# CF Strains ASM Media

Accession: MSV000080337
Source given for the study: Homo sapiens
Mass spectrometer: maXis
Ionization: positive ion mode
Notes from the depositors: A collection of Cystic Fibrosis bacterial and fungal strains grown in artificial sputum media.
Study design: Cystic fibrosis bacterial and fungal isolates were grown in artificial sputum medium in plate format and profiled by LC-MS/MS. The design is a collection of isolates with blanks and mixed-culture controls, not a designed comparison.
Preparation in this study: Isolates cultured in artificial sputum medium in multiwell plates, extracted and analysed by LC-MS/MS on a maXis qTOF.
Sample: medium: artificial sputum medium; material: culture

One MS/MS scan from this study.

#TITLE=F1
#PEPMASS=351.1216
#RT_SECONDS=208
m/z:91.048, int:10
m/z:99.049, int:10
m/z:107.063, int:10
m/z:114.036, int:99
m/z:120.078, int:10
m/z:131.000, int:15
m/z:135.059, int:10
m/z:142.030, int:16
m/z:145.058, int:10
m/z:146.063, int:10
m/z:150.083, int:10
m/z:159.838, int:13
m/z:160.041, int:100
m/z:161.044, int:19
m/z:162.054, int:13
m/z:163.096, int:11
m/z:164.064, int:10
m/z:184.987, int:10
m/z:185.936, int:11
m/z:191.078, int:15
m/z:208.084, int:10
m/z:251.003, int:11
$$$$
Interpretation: Best ion formula, uncertain: C16H20N3O4S+. What was isolated is the M+1 isotope of that ion. Confidence 0.54.
